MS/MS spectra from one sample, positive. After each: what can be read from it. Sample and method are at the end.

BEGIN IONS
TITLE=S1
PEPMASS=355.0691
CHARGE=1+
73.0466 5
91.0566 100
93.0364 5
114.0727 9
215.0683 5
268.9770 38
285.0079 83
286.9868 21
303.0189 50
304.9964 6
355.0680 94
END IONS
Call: Reads as siloxane background ion. A better scan would help confirm this. Observed at 17 s.

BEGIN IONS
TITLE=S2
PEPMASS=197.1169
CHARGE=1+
61.9217 4
70.9325 4
103.9540 4
106.0926 4
107.0845 8 C8H11+ loss of C3H6O3
119.8821 4
121.8970 4
123.0797 6 C8H11O+ loss of C3H6O2
133.1005 5 C10H13+ loss of CH2O2 + H2O
135.1162 18 C10H15+ loss of CH2O3
137.0586 12 C8H9O2+ loss of C3H8O
151.0737 8 C9H11O2+ loss of C2H6O
161.0945 7 C11H13O+ loss of 2 H2O
169.1002 5
179.0692 11
179.1056 57 C11H15O2+ loss of H2O
185.0372 8
197.1158 100 precursor
END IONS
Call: Likely Loliolide, CC1(C)CC(O)CC2(C)OC(=O)C=C12 or a close isomer (C11H16O3, [M+H]+). Observed at 18 s.
Ranked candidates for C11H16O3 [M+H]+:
- Loliolide, CC1(C)CC(O)CC2(C)OC(=O)C=C12 (0.45)
- something else (0.55)

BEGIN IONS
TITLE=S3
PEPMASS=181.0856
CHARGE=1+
64.9401 4
106.1036 4
107.0848 5 C8H11+ loss of C2H2O3
121.0644 9 C8H9O+ loss of C2H4O2
135.0799 16 C9H11O+ loss of CH2O2
135.1166 9
139.0377 4 C7H7O3+ loss of C3H6
139.0744 9 C8H11O2+ loss of C2H2O
139.1714 5
148.9937 4
153.0548 16
153.0895 9 C9H13O2+ loss of CO
159.8798 4
163.0749 15 C10H11O2+ loss of H2O
163.1110 9
173.1858 4
181.0853 100 precursor
END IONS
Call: Ion C10H13O3+, likely [M+H]+ of C10H12O3; structure open. A better scan would help confirm this. Observed at 23 s.
Ranked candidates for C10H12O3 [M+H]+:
- Anisyl acetate, COc1ccc(COC(C)=O)cc1 (0.20)
- COc1ccc(CCC(=O)O)cc1 (0.03)
- something else (0.77)

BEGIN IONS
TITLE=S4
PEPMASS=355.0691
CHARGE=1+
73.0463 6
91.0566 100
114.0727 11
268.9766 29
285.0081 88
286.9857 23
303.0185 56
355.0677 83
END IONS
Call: Reads as siloxane background ion. A better scan would help confirm this. Observed at 27 s.

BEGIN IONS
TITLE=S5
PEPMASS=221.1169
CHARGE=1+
111.0804 2 C7H11O+
121.0646 3 C8H9O+
133.1011 3 C10H13+ loss of C3H4O3
137.0597 4 C8H9O2+ loss of C5H8O
151.0750 3 C9H11O2+ loss of C4H6O
161.0950 7 C11H13O+ loss of C2H4O2
165.0535 45 C9H9O3+ loss of C4H8
175.0755 5
175.1121 5
175.1482 3
179.1054 27 C11H15O2+ loss of C2H2O
193.0847 4 C11H13O3+ loss of C2H4
193.1220 5 C12H17O2+ loss of CO
203.1044 9
221.1153 100 precursor
END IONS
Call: Ion C13H17O3+, likely [M+H]+ of C13H16O3; structure open. Observed at 28 s.

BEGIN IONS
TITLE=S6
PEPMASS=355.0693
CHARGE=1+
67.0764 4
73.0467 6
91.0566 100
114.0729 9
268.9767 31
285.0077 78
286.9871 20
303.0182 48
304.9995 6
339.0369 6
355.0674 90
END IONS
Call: Reads as siloxane background ion. A better scan would help confirm this. Observed at 29 s.

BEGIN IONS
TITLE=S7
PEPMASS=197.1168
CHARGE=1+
75.9031 4
87.0022 4
89.0696 4
109.0638 6 C7H9O+ loss of C4H8O2
111.0431 4 C6H7O2+ loss of C5H10O
122.1280 4
123.0801 4 C8H11O+ loss of C3H6O2
133.0995 6 C10H13+ loss of CH2O2 + H2O
135.1158 19 C10H15+ loss of CH2O3
137.0582 4 C8H9O2+ loss of C3H8O
137.0952 9 C9H13O+ loss of C2H4O2
151.0741 9 C9H11O2+ loss of C2H6O
151.1104 6 C10H15O+ loss of CH2O2
155.0690 4 C8H11O3+ loss of C3H6
161.0952 11 C11H13O+ loss of 2 H2O
179.0687 8
179.1055 48 C11H15O2+ loss of H2O
197.1158 100 precursor
END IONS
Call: Likely Loliolide, CC1(C)CC(O)CC2(C)OC(=O)C=C12 or a close isomer (C11H16O3, [M+H]+). Class: Benzofurans. Observed at 32 s.
Ranked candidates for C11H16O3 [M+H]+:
- Loliolide, CC1(C)CC(O)CC2(C)OC(=O)C=C12 (0.42)
- something else (0.58)

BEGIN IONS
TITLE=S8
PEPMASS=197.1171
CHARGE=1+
96.0945 8
100.0978 6
100.8962 6
113.0584 7 C6H9O2+ loss of C5H8O
135.1167 18 C10H15+ loss of CH2O3
151.0753 7 C9H11O2+ loss of C2H6O
153.1680 7
179.0697 11
179.1054 43 C11H15O2+ loss of H2O
197.1167 100 precursor
END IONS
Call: Tentatively Loliolide, CC1(C)CC(O)CC2(C)OC(=O)C=C12 (C11H16O3, [M+H]+). Observed at 33 s.
Ranked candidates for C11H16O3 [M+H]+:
- Loliolide, CC1(C)CC(O)CC2(C)OC(=O)C=C12 (0.61)
- 9-methyl-9-prop-2-enyl-1,4-dioxaspiro[4.4]nonan-8-one, C=CCC1(C)C(=O)CCC12OCCO2 (0.10)
- 6,6-dimethyl-8-methylidene-1,4-dioxaspiro[4.5]decan-7-one, C=C1CCC2(OCCO2)C(C)(C)C1=O (0.03)
- something else (0.26)

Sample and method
Source given for the study: environmental samples
Instrument: LTQ Orbitrap Elite
Material: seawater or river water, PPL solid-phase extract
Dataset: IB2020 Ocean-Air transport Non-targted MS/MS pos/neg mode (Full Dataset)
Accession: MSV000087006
